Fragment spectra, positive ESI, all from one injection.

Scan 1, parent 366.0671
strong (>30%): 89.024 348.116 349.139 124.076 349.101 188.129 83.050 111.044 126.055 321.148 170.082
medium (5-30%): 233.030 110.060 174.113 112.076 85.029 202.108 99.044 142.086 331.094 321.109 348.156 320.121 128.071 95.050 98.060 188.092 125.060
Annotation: Low-mass fragments fit 142.086 C7H12NO2+, 128.071 C6H10NO2+, 126.055 C6H8NO2+, 125.060 C7H9O2+, 124.076 C7H10NO+, 112.076 C6H10NO+, 111.044 C6H7O2+, 110.060 C6H8NO+, 99.044 C5H7O2+, 98.060 C5H8NO+, 95.050 C6H7O+, 89.024 C3H5O3+, 85.029 C4H5O2+, 83.050 C5H7O+. No formula scored well. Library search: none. RT = 91 s

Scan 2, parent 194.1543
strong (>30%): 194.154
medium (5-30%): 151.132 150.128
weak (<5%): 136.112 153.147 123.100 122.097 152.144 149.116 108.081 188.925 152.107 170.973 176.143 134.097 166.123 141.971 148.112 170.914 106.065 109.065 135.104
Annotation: Ion formula probably C12H20NO+. RT = 29 s

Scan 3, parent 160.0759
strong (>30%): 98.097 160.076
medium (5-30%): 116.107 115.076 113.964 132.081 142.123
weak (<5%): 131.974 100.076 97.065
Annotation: Ion formula probably C10H10NO+. Much of the strong signal is not assigned to this ion. RT = 90 s

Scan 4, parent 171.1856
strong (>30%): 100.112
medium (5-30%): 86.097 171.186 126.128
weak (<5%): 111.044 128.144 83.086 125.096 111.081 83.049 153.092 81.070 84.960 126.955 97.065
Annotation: Likely formula C10H22N2 ([M+H]+, ion C10H23N2+). RT = 54 s.
Annotated peaks: 86.097 C5H12N+; 100.112 C6H14N+; 126.128 C8H16N+; 171.186 C10H23N2+ (precursor)

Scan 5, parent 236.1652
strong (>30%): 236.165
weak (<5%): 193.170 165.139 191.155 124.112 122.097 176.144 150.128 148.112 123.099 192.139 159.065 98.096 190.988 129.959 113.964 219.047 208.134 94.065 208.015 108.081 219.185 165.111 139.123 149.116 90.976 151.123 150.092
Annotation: Precursor loses C2H4 to 208.134, C2H4O2 to 176.144. Low-mass fragments fit 150.128 C10H16N+, 150.092 C9H12NO+, 148.112 C10H14N+, 124.112 C8H14N+, 122.097 C8H12N+, 108.081 C7H10N+, 98.096 C6H12N+, 94.065 C6H8N+. No formula scored well. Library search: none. RT = 30 s

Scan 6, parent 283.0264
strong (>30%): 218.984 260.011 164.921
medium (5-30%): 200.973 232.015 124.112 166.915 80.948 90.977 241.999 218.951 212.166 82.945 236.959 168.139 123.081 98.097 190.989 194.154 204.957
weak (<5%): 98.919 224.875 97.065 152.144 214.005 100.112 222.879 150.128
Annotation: No formula scored well. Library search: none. RT = 37 s

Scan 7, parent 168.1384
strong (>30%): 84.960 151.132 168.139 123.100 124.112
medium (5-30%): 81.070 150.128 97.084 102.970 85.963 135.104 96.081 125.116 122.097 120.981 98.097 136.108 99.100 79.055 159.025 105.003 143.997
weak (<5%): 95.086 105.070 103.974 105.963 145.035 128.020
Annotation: Likely formula C10H17NO ([M+H]+, ion C10H18NO+). RT = 34 s

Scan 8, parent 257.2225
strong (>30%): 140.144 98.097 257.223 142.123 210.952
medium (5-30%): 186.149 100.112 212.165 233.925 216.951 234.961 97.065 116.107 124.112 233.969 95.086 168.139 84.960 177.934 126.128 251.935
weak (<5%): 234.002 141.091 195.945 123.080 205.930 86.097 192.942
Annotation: Likely formula C14H28N2O2 ([M+H]+, ion C14H29N2O2+). RT = 33 s.
Annotated peaks: 95.086 C7H11+; 97.065 C6H9O+; 98.097 C6H12N+; 100.112 C6H14N+; 116.107 C6H14NO+; 124.112 C8H14N+; 126.128 C8H16N+; 140.144 C9H18N+; 141.091 C8H13O2+; 142.123 C8H16NO+; 168.139 C10H18NO+; 186.149 C10H20NO2+; 212.165 C12H22NO2+; 257.223 C14H29N2O2+ (precursor)

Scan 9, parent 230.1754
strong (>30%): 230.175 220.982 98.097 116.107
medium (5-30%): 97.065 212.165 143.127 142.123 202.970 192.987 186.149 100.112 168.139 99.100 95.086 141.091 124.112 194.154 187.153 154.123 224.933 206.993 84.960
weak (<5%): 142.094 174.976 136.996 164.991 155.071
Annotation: Ion formula C12H24NO3+; adduct and structure open. RT = 34 s.
Annotated peaks: 95.086 C7H11+; 97.065 C6H9O+; 98.097 C6H12N+; 100.112 C6H14N+; 116.107 C6H14NO+; 124.112 C8H14N+; 141.091 C8H13O2+; 142.123 C8H16NO+; 154.123 C9H16NO+; 168.139 C10H18NO+; 186.149 C10H20NO2+; 194.154 C12H20NO+; 212.165 C12H22NO2+; 230.175 C12H24NO3+ (precursor)

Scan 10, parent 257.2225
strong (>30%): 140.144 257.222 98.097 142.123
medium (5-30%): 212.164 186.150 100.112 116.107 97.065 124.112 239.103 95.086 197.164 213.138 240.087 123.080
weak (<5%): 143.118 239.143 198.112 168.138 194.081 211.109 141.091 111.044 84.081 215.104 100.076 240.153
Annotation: Likely formula C14H28N2O2 ([M+H]+, ion C14H29N2O2+). RT = 76 s.
Annotated peaks: 95.086 C7H11+; 97.065 C6H9O+; 98.097 C6H12N+; 100.112 C6H14N+; 116.107 C6H14NO+; 123.080 C8H11O+; 124.112 C8H14N+; 140.144 C9H18N+; 141.091 C8H13O2+; 142.123 C8H16NO+; 143.118 C7H15N2O+; 168.138 C10H18NO+; 186.150 C10H20NO2+; 197.164 C11H21N2O+; 212.164 C12H22NO2+; 257.222 C14H29N2O2+ (precursor)

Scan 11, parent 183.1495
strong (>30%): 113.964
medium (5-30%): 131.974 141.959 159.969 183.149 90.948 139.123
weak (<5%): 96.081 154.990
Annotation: Reads as inorganic or metal-containing ion. RT = 30 s

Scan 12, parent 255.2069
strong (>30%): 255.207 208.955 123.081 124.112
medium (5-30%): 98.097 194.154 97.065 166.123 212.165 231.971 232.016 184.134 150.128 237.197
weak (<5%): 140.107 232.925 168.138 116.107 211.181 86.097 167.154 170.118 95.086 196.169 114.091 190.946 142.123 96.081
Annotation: Precursor loses H2O to 237.197. Low-mass fragments fit 170.118 C9H16NO2+, 168.138 C10H18NO+, 167.154 C10H19N2+, 166.123 C10H16NO+, 150.128 C10H16N+, 142.123 C8H16NO+, 140.107 C8H14NO+, 124.112 C8H14N+, 123.081 C8H11O+, 116.107 C6H14NO+, 114.091 C6H12NO+, 98.097 C6H12N+, 97.065 C6H9O+, 96.081 C6H10N+, 95.086 C7H11+, 86.097 C5H12N+. No formula scored well. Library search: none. RT = 33 s

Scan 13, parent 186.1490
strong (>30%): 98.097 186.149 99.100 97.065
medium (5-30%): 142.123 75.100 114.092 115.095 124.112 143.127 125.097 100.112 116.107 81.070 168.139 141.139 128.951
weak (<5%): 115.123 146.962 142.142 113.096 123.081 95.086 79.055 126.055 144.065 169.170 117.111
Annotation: Likely formula C10H19NO2 ([M+H]+, ion C10H20NO2+). RT = 51 s.
Annotated peaks: 81.070 C6H9+; 95.086 C7H11+; 97.065 C6H9O+; 98.097 C6H12N+; 100.112 C6H14N+; 113.096 C7H13O+; 114.092 C6H12NO+; 116.107 C6H14NO+; 123.081 C8H11O+; 124.112 C8H14N+; 125.097 C8H13O+; 142.123 C8H16NO+; 168.139 C10H18NO+; 186.149 C10H20NO2+ (precursor)

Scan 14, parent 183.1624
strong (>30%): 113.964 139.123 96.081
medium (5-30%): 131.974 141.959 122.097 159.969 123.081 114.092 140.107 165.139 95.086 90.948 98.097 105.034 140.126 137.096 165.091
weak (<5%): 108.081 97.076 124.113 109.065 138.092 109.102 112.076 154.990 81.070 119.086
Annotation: Low-mass fragments fit 140.107 C8H14NO+, 139.123 C8H15N2+, 122.097 C8H12N+, 114.092 C6H12NO+, 98.097 C6H12N+, 96.081 C6H10N+. No formula scored well. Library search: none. RT = 53 s

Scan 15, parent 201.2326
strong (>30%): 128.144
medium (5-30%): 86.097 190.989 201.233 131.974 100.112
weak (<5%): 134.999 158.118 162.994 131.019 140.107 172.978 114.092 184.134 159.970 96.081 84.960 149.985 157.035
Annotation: Ion formula probably C12H29N2+. This spectrum alone may not be enough to confirm it. RT = 33 s.
Annotated peaks: 86.097 C5H12N+; 100.112 C6H14N+; 128.144 C8H18N+; 201.233 C12H29N2+ (precursor)

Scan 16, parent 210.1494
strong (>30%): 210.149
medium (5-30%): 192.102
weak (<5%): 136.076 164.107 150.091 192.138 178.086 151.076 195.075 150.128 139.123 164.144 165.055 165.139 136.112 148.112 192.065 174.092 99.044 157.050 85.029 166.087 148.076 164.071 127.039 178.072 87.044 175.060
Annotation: Likely formula C12H19NO2 ([M+H]+, ion C12H20NO2+). RT = 40 s.
Annotated peaks: 85.029 C4H5O2+; 87.044 C4H7O2+; 99.044 C5H7O2+; 136.076 C8H10NO+; 136.112 C9H14N+; 148.076 C9H10NO+; 148.112 C10H14N+; 150.091 C9H12NO+; 150.128 C10H16N+; 151.076 C9H11O2+; 164.107 C10H14NO+; 164.144 C11H18N+; 166.087 C9H12NO2+; 192.138 C12H18NO+; 210.149 C12H20NO2+ (precursor)

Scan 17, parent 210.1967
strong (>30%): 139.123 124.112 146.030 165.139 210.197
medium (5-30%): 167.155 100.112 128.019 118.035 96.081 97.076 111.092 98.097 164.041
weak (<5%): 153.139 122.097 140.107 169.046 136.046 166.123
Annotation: Likely formula C12H23N3 ([M+H]+, ion C12H24N3+). RT = 35 s.
Annotated peaks: 96.081 C6H10N+; 97.076 C5H9N2+; 98.097 C6H12N+; 100.112 C6H14N+; 111.092 C6H11N2+; 124.112 C8H14N+; 139.123 C8H15N2+; 153.139 C9H17N2+; 165.139 C10H17N2+; 167.155 C10H19N2+; 210.197 C12H24N3+ (precursor)

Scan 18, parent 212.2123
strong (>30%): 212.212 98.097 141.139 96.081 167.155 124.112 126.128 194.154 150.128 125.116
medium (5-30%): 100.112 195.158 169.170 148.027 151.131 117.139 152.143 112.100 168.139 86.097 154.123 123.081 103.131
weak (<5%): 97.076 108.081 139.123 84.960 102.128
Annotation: Ion formula probably C12H26N3+. RT = 33 s.
Annotated peaks: 86.097 C5H12N+; 96.081 C6H10N+; 97.076 C5H9N2+; 98.097 C6H12N+; 100.112 C6H14N+; 102.128 C6H16N+; 108.081 C7H10N+; 117.139 C6H17N2+; 124.112 C8H14N+; 126.128 C8H16N+; 139.123 C8H15N2+; 141.139 C8H17N2+; 152.143 C10H18N+; 167.155 C10H19N2+; 169.170 C10H21N2+; 212.212 C12H26N3+ (precursor)

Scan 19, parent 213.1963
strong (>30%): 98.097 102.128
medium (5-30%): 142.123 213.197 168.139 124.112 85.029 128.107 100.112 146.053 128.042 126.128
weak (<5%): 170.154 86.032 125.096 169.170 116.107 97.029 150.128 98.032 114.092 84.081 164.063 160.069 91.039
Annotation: Likely formula C12H24N2O ([M+H]+, ion C12H25N2O+). RT = 47 s.
Annotated peaks: 98.097 C6H12N+; 100.112 C6H14N+; 102.128 C6H16N+; 124.112 C8H14N+; 126.128 C8H16N+; 128.107 C7H14NO+; 142.123 C8H16NO+; 168.139 C10H18NO+; 170.154 C10H20NO+; 213.197 C12H25N2O+ (precursor)

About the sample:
Source given for the study: Ocean Environmental Samples
Instrument: Q Exactive
Method: Q Exactive
Data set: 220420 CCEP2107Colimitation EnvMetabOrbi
Keywords: Ocean
